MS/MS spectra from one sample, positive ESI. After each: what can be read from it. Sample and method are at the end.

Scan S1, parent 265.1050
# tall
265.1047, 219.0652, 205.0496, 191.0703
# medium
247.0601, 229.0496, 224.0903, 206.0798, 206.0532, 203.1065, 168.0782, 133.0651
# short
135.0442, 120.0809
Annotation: Ion formula probably C12H18NaO5+. This scan alone may not settle the call. Observed at 2.6 min.

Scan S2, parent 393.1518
# tall
393.1517 [precursor], 300.1090 [C14H14N5O3+ loss of C2H7NO3], 240.0879 [C12H10N5O+], 216.0880 [C10H10N5O+]
# medium
375.1416 [C16H19N6O5+ loss of H2O], 361.1253 [C15H17N6O5+ loss of CH4O], 301.1117, 268.0829 [C13H10N5O2+], 246.0986 [C11H12N5O2+], 230.1036 [C11H12N5O+], 217.0912, 204.0880 [C9H10N5O+], 150.0267, 149.0233 [C8H5O3+]
Annotation: [M+H]+ of C16H20N6O6; best candidate, uncertain: COC(=O)NC(C(=O)OC)C(O)Cc1c(C)nc2n(C)c3nc[nH]c3c(=O)n12. Observed at 2.6 min.
Ranked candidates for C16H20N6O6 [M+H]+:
  COC(=O)NC(C(=O)OC)C(O)Cc1c(C)nc2n(C)c3nc[nH]c3c(=O)n12 (0.67)
  COC(=O)NC(CC(O)c1c(C)nc2n(C)c3nc[nH]c3c(=O)n12)C(=O)OC (in silico) (0.03)
  not listed (0.30)

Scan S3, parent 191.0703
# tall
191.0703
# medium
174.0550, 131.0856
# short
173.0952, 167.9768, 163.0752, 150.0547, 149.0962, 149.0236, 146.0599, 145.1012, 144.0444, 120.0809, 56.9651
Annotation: Ion formula probably C11H11O3+. This scan alone may not settle the call. Observed at 2.7 min.

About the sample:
Organism or sample type: Alternaria
Acquired on: Q Exactive
Study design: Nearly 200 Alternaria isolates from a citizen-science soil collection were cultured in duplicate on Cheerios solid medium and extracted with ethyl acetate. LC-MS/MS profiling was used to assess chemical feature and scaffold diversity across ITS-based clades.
Extract: ethyl acetate
Material: fungal culture extract
Time: 3 weeks
Method: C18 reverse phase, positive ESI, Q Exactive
Dataset: Chemical and Genetic Fungal Diversity
